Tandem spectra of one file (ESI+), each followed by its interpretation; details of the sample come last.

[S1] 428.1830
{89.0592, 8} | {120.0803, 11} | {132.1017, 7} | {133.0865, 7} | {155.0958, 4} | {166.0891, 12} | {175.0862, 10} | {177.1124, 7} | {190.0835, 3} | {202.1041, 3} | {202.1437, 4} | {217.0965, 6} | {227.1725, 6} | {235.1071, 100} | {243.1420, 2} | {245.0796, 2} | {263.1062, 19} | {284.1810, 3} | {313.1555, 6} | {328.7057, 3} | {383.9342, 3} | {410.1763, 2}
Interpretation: Fragment formulas: 235.1071 C12H15N2O3+, 175.0862 C10H11N2O+, 132.1017 C6H14NO2+, 120.0803 C8H10N+. Likely Asp-Phe-Phe, NC(CC(=O)O)C(=O)NC(Cc1ccccc1)C(=O)NC(Cc1ccccc1)C(=O)O or a close isomer (C22H25N3O6, [M+H]+). Class: Polypeptides. Estimated probability 0.73. Retention 14.3 min.
Structure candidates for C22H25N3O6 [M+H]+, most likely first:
  Asp-Phe-Phe, NC(CC(=O)O)C(=O)NC(Cc1ccccc1)C(=O)NC(Cc1ccccc1)C(=O)O 0.73
  none of these 0.27

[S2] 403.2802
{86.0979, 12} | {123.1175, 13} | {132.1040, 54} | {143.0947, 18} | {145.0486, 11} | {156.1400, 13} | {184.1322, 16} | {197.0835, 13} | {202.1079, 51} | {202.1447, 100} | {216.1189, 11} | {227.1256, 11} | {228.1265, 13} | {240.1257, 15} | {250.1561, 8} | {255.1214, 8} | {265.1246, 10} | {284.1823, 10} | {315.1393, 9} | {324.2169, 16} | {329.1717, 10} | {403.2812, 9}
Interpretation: Assigned ions: 324.2169 C18H30NO4+, 202.1447 C10H20NO3+, 202.1079 C9H16NO4+. Best ion formula, uncertain: C20H39N2O6+. Estimated probability 0.67. Retention 14.2 min.

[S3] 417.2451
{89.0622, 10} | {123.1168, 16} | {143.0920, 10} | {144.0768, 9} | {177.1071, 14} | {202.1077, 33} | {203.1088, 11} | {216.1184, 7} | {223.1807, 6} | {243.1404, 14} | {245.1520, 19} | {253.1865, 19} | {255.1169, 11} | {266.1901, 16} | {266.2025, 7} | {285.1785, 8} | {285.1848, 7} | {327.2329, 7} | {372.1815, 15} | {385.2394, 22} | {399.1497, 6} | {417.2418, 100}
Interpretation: Small ions: 144.0768 C5H10N3O2+, 123.1168 C9H15+. Retention 14.1 min.

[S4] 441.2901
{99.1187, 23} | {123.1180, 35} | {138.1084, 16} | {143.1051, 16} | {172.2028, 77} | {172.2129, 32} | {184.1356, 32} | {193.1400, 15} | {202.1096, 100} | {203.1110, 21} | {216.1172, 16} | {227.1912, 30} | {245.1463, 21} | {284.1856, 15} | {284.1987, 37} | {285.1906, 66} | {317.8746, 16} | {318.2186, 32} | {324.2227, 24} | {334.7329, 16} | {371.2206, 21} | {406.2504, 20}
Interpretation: Small ions: 123.1180 C9H15+. Retention 14.2 min.

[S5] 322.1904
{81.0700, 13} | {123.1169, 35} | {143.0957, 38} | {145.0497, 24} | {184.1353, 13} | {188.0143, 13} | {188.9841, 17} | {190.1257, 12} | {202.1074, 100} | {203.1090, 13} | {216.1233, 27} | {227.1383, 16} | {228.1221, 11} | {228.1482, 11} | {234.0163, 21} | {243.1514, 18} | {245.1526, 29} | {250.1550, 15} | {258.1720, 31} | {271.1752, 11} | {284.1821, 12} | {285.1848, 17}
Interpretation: Small ions: 123.1169 C9H15+, 81.0700 C6H9+. Retention 13.9 min.

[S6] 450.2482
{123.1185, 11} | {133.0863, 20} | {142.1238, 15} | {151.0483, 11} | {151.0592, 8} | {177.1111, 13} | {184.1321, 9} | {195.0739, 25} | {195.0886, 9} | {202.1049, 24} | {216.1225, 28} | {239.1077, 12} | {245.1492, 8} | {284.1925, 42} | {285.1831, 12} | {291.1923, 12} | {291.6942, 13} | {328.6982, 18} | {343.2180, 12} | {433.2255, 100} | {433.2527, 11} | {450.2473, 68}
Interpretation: Losses from the precursor: NH3 to 433.2255. Small ions: 142.1238 C8H16NO+, 123.1185 C9H15+. Retention 14.3 min.

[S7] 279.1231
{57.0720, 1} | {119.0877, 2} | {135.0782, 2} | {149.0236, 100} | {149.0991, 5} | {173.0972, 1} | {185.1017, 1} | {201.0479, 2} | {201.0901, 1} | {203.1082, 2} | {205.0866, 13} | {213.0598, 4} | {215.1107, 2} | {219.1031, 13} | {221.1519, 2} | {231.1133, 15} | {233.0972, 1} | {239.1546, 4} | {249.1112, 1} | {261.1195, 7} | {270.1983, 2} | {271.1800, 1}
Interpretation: Candidate ion formulas, none certain: C15H19O5+ (41% of fragment height). The first would be C15H18O5 as [M+H]+. Assuming C15H19O5+: main product ions: 219.1031 C13H15O3+, 205.0866 C12H13O3+, 149.0236 C8H5O3+. Losses from the precursor: C2H4O2 to 219.1031. Retention 13.9 min.

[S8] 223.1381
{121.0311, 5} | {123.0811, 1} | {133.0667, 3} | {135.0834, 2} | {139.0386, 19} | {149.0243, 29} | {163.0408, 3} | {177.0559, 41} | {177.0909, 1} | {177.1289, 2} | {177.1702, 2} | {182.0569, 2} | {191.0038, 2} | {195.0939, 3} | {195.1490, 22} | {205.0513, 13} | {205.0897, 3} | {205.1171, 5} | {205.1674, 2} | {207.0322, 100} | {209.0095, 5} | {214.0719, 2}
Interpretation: Reads as siloxane background ion. Estimated probability 0.95. Retention 14.2 min.

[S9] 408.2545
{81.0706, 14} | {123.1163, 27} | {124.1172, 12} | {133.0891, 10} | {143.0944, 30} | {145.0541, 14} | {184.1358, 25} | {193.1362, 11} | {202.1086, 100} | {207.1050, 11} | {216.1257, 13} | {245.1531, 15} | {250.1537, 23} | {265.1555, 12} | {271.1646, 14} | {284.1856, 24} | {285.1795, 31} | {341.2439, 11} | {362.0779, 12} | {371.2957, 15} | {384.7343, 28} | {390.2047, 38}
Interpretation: Small ions: 81.0706 C6H9+. Retention 14.1 min.

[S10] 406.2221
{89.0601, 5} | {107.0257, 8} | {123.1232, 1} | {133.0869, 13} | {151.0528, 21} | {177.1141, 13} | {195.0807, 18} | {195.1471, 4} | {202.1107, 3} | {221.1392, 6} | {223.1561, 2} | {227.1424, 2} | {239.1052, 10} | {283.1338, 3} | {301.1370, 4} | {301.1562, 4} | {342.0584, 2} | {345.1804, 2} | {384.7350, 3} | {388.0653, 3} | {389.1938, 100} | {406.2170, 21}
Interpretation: Small ions: 89.0601 C4H9O2+. Retention 14.0 min.

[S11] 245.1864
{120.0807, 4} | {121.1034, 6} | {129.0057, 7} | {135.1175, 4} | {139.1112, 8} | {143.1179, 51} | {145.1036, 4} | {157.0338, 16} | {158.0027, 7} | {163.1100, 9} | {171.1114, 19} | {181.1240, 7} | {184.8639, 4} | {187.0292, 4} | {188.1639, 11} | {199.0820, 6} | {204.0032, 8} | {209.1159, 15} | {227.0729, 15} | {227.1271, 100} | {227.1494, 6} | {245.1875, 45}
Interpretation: Fragments: 188.1639 C10H22NO2+, 181.1240 C11H17O2+, 143.1179 C7H15N2O+, 139.1112 C9H15O+, 135.1175 C10H15+, 120.0807 C8H10N+. Best ion formula, uncertain: C12H25N2O3+. Retention 14.0 min.

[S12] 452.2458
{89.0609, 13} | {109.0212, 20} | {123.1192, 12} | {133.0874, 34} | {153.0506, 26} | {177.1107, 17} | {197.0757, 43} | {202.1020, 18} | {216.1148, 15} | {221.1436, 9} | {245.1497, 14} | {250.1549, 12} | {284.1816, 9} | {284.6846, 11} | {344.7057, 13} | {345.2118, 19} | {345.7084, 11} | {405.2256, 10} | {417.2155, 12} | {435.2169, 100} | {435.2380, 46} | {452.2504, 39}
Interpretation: Small ions: 89.0609 C4H9O2+. Retention 14.3 min.

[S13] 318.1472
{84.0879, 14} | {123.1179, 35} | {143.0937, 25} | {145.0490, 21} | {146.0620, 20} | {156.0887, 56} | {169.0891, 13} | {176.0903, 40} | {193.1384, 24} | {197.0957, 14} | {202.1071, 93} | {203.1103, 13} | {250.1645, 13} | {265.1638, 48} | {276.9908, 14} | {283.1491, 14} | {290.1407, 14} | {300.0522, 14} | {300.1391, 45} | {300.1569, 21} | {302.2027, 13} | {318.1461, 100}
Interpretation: Losses from the precursor: H2O to 300.1391. Small ions: 123.1179 C9H15+. Retention 14.0 min.

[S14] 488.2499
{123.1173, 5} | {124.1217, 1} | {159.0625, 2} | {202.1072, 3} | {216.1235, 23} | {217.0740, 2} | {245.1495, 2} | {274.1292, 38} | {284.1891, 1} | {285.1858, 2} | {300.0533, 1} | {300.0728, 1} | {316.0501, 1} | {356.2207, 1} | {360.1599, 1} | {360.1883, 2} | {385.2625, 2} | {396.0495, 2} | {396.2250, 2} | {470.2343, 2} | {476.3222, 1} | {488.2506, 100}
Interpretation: Fragment formulas: 274.1292 C12H20NO6+, 216.1235 C10H18NO4+, 202.1072 C9H16NO4+, 123.1173 C9H15+. Best ion formula, uncertain: C23H38NO10+. Estimated probability 0.69. Retention 13.9 min.

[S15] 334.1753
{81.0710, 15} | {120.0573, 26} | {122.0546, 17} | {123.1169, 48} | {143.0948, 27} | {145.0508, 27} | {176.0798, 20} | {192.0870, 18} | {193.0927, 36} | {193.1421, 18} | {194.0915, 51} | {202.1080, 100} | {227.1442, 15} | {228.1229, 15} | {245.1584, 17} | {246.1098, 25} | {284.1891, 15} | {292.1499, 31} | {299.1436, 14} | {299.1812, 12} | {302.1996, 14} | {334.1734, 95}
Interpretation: Small ions: 123.1169 C9H15+, 81.0710 C6H9+. Retention 14.2 min.

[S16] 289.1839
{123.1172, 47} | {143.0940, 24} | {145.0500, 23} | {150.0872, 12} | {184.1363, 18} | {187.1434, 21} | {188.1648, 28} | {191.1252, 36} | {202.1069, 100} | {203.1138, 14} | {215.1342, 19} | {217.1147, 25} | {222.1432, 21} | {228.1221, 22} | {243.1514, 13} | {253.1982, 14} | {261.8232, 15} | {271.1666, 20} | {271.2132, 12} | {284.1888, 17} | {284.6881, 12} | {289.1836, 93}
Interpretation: Small ions: 123.1172 C9H15+. Retention 14.2 min.

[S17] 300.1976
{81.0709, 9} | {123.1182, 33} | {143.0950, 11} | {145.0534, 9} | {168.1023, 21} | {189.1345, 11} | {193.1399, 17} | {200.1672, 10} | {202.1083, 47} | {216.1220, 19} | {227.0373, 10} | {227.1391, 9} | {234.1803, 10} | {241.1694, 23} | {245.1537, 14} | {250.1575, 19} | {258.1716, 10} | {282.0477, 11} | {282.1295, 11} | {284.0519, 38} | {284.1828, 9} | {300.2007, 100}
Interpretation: Small ions: 123.1182 C9H15+, 81.0709 C6H9+. Retention 14.0 min.

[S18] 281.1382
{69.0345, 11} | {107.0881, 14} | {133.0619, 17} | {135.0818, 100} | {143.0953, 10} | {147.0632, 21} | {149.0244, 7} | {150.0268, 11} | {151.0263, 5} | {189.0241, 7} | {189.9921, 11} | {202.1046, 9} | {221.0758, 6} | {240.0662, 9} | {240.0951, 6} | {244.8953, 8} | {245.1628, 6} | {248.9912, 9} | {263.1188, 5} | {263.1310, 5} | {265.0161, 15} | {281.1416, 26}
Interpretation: Best ion formula, uncertain: C15H21O5+. Estimated probability 0.84. Retention 14.2 min.

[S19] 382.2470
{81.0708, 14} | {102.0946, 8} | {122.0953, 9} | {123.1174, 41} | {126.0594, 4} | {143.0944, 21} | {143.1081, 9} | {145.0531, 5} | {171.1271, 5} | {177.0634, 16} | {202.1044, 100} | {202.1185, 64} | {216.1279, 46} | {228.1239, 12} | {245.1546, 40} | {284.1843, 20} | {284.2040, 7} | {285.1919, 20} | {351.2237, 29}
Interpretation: Small ions: 143.1081 C8H15O2+, 123.1174 C9H15+, 81.0708 C6H9+. Retention 14.2 min.

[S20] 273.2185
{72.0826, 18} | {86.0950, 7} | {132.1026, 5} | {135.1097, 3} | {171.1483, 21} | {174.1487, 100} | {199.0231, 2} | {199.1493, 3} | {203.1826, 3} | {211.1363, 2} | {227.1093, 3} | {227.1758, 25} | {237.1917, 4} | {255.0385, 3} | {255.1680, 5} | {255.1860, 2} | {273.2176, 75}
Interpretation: Candidate ion formulas, none certain: C14H29N2O3+ (38% of fragment height). Retention 14.2 min.

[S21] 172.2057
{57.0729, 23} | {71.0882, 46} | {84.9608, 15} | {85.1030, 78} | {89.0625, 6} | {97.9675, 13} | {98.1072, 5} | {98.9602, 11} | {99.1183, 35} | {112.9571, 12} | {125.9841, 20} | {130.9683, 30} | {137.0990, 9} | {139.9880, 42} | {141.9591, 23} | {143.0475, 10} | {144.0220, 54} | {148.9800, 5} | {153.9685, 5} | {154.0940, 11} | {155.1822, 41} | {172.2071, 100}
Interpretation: Ion formula C11H26N+; adduct and structure open. Much of the strong signal is not assigned to this ion. Retention 14.0 min.

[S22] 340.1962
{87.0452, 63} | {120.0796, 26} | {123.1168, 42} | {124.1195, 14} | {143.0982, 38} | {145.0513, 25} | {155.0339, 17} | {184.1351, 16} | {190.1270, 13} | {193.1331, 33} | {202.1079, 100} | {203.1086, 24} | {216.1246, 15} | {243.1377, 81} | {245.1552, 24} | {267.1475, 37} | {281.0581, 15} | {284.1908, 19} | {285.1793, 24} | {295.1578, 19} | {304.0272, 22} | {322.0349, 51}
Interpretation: Small ions: 123.1168 C9H15+, 87.0452 C4H7O2+. Retention 14.0 min.

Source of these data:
Mass spectrometer: TripleTOF 5600
Sample metadata: method: TripleTOF 5600+ positive, Phenyl-Hexyl nanoLC; treatment: 5.13 M NaCl; run type: medium control; material: culture medium
Title: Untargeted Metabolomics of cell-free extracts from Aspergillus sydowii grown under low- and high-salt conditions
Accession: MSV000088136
